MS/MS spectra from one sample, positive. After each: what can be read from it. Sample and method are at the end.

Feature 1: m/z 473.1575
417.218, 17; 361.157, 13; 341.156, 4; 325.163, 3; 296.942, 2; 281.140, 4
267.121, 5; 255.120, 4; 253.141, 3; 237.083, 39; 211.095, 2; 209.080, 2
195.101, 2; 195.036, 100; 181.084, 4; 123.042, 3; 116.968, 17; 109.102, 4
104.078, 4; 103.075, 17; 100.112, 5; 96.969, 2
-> By mass alone: 103.075 C5H11O2+, 100.112 C6H14N+. No confident formula. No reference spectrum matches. It comes off at 81.6 min.

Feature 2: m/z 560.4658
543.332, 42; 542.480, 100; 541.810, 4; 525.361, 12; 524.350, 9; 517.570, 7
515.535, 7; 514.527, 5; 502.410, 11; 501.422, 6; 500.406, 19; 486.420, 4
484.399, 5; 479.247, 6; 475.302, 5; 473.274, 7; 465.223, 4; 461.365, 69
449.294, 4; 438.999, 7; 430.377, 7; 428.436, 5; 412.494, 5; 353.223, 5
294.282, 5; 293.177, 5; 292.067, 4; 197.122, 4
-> Composition C35H62NO4+; not identified further. A better scan would help confirm this. It comes off at 82.5 min.

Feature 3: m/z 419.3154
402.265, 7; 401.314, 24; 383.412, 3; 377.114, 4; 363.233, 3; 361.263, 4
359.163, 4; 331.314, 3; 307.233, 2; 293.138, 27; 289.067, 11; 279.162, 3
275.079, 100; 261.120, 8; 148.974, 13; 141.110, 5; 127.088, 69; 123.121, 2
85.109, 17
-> Composition C26H43O4+; not identified further. A better scan would help confirm this. Much of the strong signal is not assigned to this ion. It comes off at 82.7 min.

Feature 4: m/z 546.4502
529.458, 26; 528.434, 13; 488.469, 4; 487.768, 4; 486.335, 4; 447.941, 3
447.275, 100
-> Tentative composition C34H60NO4+. A better scan would help confirm this. Much of the strong signal is not assigned to this ion. It comes off at 82.4 min.

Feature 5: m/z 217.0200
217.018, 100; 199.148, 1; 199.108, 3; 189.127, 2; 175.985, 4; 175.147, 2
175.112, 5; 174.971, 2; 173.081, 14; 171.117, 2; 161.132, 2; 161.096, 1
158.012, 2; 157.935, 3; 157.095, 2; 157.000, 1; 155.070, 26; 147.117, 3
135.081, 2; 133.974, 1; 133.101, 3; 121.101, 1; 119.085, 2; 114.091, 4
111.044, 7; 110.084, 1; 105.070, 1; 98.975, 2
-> No confident formula. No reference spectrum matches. It comes off at 82.1 min.

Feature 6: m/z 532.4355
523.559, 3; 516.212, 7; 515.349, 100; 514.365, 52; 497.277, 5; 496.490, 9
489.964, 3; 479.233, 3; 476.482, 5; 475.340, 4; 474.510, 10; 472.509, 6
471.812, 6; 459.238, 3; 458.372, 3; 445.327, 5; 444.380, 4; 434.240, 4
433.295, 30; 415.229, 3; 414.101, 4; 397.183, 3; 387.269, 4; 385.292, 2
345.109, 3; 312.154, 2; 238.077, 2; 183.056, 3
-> Tentative composition C33H58NO4+. A better scan would help confirm this. Much of the strong signal is not assigned to this ion. It comes off at 81.8 min.

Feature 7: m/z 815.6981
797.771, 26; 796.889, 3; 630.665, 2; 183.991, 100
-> Tentative composition C47H96N2O6P+. It comes off at 81.2 min.

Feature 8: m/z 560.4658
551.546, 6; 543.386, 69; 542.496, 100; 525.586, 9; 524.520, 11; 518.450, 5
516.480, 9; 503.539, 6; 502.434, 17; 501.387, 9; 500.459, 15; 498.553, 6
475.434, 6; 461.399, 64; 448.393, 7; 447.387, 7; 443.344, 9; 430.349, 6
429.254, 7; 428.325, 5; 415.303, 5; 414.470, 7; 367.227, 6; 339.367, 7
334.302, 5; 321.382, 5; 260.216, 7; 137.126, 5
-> Tentative composition C35H62NO4+. A better scan would help confirm this. It comes off at 81.5 min.

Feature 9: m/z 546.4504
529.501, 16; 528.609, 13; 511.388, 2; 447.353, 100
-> Tentative composition C34H60NO4+. A better scan would help confirm this. It comes off at 81.4 min.

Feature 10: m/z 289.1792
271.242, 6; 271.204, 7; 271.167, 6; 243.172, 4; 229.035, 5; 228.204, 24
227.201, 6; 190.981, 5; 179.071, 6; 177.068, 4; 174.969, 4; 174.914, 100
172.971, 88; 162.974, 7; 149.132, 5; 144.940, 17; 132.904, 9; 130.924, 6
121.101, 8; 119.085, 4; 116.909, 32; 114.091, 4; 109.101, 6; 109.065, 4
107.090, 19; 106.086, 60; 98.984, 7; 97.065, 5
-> By mass alone: 121.101 C9H13+, 109.101 C8H13+. No confident formula. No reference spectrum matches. It comes off at 81.6 min.

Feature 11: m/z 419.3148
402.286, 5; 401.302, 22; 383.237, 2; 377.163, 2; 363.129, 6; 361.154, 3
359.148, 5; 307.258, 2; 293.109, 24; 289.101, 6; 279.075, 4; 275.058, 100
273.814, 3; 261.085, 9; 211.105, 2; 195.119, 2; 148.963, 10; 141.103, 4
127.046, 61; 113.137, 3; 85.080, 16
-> Tentative composition C26H43O4+. A better scan would help confirm this. Much of the strong signal is not assigned to this ion. It comes off at 81.7 min.

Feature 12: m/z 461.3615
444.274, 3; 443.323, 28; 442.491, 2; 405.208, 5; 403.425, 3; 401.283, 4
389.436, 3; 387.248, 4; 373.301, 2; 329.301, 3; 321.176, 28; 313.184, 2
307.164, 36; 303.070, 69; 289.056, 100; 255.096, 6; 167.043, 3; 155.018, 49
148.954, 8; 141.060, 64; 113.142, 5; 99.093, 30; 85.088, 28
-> Composition C29H49O4+; not identified further. A better scan would help confirm this. Much of the strong signal is not assigned to this ion. It comes off at 82.4 min.

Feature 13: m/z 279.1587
261.220, 24; 261.172, 12; 261.139, 7; 237.086, 9; 221.115, 12; 219.138, 9 "C14H19O2+ (C2H4O2 lost)"
191.105, 7; 161.132, 9 "C12H17+"; 159.015, 8; 151.148, 7 "C11H19+"; 149.133, 14 "C11H17+"; 149.023, 100 "C8H5O3+"
139.111, 12 "C9H15O+"; 139.076, 9 "C8H11O2+"; 137.133, 8 "C10H17+"; 137.096, 28 "C9H13O+"; 135.117, 14 "C10H15+"; 123.117, 18 "C9H15+"
123.081, 18 "C8H11O+"; 121.101, 20 "C9H13+"; 119.086, 9 "C9H11+"; 116.968, 14; 111.081, 8 "C7H11O+"; 109.101, 27 "C8H13+"
109.065, 10 "C7H9O+"; 107.086, 11 "C8H11+"; 97.065, 9 "C6H9O+"; 95.085, 23 "C7H11+"
-> Ion C16H23O4+, likely [M+H]+ of C16H22O4; structure open. Class: Benzene and substituted derivatives. It comes off at 82.6 min.
Ranked candidates for C16H22O4 [M+H]+: Dibutyl phthalate, CCCCOC(=O)c1ccccc1C(=O)OCCCC 0.12 | Diisobutyl phthalate, CC(C)COC(=O)c1ccccc1C(=O)OCC(C)C 0.04 | something else 0.84

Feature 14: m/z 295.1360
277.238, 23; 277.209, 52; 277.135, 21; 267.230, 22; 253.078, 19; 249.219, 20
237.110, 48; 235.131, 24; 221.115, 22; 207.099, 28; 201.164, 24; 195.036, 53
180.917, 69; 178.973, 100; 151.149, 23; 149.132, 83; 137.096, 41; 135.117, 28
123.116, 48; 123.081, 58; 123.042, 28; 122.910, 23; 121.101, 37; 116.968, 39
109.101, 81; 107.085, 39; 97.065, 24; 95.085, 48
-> By mass alone: 149.132 C11H17+, 137.096 C9H13O+, 135.117 C10H15+, 123.116 C9H15+, 123.081 C8H11O+, 121.101 C9H13+, 109.101 C8H13+, 107.085 C8H11+, 97.065 C6H9O+, 95.085 C7H11+. No confident formula. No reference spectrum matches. It comes off at 82.7 min.

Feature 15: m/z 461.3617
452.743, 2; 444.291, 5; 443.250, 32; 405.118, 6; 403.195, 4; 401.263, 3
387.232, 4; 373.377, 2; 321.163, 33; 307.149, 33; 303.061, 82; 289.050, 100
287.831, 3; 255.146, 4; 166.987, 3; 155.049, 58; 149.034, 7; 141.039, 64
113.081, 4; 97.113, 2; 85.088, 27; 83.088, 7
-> Composition C29H49O4+; not identified further. A better scan would help confirm this. Much of the strong signal is not assigned to this ion. It comes off at 81.4 min.

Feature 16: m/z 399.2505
381.314, 9; 343.072, 7; 325.163, 4; 311.146, 4; 299.162, 14 "C12H28O6P+"; 296.294, 8
267.120, 18; 251.124, 4; 213.056, 7; 209.078, 6; 207.098, 6; 199.073, 100 "C6H16O5P+"
195.099, 6; 193.083, 7; 183.062, 6; 181.083, 8; 143.010, 27 "C2H8O5P+"; 129.054, 13 "C6H9O3+"
125.000, 6 "C2H6O4P+"; 123.116, 5 "C9H15+"; 123.041, 8; 111.044, 28 "C6H7O2+"; 101.096, 17 "C6H13O+"; 101.060, 14 "C5H9O2+"
100.112, 8; 98.984, 21 "H4O4P+"; 97.101, 4; 95.086, 5 "C7H11+"
-> Likely Tri(butoxyethyl)phosphate, CCCCOCCOP(=O)(OCCOCCCC)OCCOCCCC or a close isomer (C18H39O7P, [M+H]+). Class: Organic phosphoric acids and derivatives. It comes off at 81.4 min.
Ranked candidates for C18H39O7P [M+H]+: Tri(butoxyethyl)phosphate, CCCCOCCOP(=O)(OCCOCCCC)OCCOCCCC 0.40 | something else 0.60

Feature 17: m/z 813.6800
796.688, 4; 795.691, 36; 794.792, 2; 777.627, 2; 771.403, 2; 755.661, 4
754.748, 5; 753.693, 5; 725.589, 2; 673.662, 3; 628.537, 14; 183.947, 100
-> Tentative composition C47H94N2O6P+. A better scan would help confirm this. Much of the strong signal is not assigned to this ion. It comes off at 81.8 min.

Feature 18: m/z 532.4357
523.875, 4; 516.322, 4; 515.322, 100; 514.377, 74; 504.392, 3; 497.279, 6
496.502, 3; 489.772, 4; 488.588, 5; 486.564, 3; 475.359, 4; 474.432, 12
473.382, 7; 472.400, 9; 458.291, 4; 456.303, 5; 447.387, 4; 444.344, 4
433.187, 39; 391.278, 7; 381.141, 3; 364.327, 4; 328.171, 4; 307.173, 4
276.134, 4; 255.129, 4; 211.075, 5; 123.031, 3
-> Tentative composition C33H58NO4+. A better scan would help confirm this. Much of the strong signal is not assigned to this ion. It comes off at 82.9 min.

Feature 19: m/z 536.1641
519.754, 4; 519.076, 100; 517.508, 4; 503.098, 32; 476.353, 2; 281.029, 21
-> Reads as siloxane background ion. A better scan would help confirm this. It comes off at 82.0 min.

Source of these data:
Sample origin: Mus musculus
MS platform: LTQ Orbitrap Velos
Run details: time: 2 days; material: lung; method: lipidomics LC-MS/MS positive mode, LTQ Orbitrap Velos
Data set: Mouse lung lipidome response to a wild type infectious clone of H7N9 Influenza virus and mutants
